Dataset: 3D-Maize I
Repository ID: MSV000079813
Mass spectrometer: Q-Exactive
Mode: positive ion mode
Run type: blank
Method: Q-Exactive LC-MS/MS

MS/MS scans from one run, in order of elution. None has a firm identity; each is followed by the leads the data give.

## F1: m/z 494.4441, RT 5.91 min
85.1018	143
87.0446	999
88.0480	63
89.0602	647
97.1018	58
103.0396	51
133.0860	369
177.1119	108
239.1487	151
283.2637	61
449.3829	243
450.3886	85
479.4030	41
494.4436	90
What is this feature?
Fragments with one fitting formula: 103.0396 C4H7O3+, 97.1018 C7H13+, 89.0602 C4H9O2+, 87.0446 C4H7O2+, 85.1018 C6H13+. Possible markers: 89.0602 (polyethylene glycol unit). No confident formula. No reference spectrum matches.

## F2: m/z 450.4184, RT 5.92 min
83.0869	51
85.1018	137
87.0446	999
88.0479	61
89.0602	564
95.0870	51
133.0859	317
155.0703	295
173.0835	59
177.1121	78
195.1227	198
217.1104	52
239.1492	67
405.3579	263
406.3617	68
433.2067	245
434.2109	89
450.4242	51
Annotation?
Fragments with one fitting formula: 89.0602 C4H9O2+, 87.0446 C4H7O2+, 85.1018 C6H13+. Possible markers: 89.0602 (polyethylene glycol unit). No confident formula. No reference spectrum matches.

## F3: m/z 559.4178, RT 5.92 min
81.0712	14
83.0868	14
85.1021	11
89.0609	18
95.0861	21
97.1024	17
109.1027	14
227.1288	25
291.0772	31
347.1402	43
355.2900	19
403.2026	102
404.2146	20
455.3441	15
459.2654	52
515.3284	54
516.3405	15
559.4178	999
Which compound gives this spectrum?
Ion formula C29H60NaO8+; adduct and structure open. This ion alone may not settle the call.

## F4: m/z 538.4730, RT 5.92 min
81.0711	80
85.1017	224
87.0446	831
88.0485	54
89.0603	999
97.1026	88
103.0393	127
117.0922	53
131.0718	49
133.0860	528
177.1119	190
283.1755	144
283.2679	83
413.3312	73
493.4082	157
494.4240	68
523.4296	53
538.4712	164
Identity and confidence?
Fragments with one fitting formula: 103.0393 C4H7O3+, 89.0603 C4H9O2+, 87.0446 C4H7O2+, 85.1017 C6H13+. Possible markers: 89.0603 (polyethylene glycol unit). No confident formula. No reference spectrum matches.

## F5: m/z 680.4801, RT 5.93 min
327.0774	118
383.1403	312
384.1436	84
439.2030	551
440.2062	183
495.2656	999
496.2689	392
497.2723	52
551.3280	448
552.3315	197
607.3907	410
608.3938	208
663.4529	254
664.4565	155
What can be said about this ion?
Likely Tris(2,4-di-tert-butylphenyl)phosphate, CC(C)(C)c1ccc(OP(=O)(Oc2ccc(C(C)(C)C)cc2C(C)(C)C)Oc2ccc(C(C)(C)C)cc2C(C)(C)C)c(C(C)(C)C)c1 (C42H63O4P, [M+NH4]+).
Annotated peaks: 663.4529 = C42H64O4P+ (NH3 lost) | 607.3907 = C38H56O4P+ (C4H11N lost) | 551.3280 = C34H48O4P+ | 495.2656 = C30H40O4P+ | 439.2030 = C26H32O4P+ | 383.1403 = C22H24O4P+
Candidates for C42H63O4P [M+NH4]+, with the chance of each: Tris(2,4-di-tert-butylphenyl)phosphate, CC(C)(C)c1ccc(OP(=O)(Oc2ccc(C(C)(C)C)cc2C(C)(C)C)Oc2ccc(C(C)(C)C)cc2C(C)(C)C)c(C(C)(C)C)c1 (0.86) | other (0.14)

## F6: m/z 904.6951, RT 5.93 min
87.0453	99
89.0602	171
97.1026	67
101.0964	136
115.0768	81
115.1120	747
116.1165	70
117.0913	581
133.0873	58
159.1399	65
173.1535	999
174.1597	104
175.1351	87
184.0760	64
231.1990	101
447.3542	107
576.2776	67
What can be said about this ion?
Ion formula probably C46H98NO15+.
Annotated peaks: 231.1990 = C16H25N+• | 184.0760 = C12H10NO+ | 173.1535 = C10H21O2+ | 133.0873 = C6H13O3+ | 117.0913 = C6H13O2+ | 115.1120 = C7H15O+ | 101.0964 = C6H13O+ | 89.0602 = C4H9O2+ | 87.0453 = C4H7O2+
Candidates for C46H94O15 [M+NH4]+, with the chance of each: CCCCOCC(C)OCC(C)OCC(C)OCC(C)OCC(C)OCC(C)OCC(C)OCC(C)OCC(C)OCC(C)OCC(C)OCC(C)OCC(C)OCC(C)O (0.43) | CCCCOC(C)COC(C)COC(C)COC(C)COC(C)COC(C)COC(C)COC(C)COC(C)COC(C)COC(C)COC(C)COC(C)COC(C)CO (0.09) | other (0.48)

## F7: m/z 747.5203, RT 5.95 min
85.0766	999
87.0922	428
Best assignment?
Fragments with one fitting formula: 87.0922 C4H11N2+, 85.0766 C4H9N2+. No confident formula. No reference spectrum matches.

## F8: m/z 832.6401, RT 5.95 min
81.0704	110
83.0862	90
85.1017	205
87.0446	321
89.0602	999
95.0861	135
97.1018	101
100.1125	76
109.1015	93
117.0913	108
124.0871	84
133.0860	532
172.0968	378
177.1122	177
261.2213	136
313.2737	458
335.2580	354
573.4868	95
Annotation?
Ion formula probably C42H90NO14+. A better scan would help confirm this.
Annotated peaks: 335.2580 = C21H35O3+ | 313.2737 = C19H37O3+ | 261.2213 = C18H29O+ | 177.1122 = C8H17O4+ | 172.0968 = C8H14NO3+ | 133.0860 = C6H13O3+ | 117.0913 = C6H13O2+ | 109.1015 = C8H13+ | 97.1018 = C7H13+ | 95.0861 = C7H11+ | 89.0602 = C4H9O2+ | 87.0446 = C4H7O2+ | 85.1017 = C6H13+ | 83.0862 = C6H11+ | 81.0704 = C6H9+
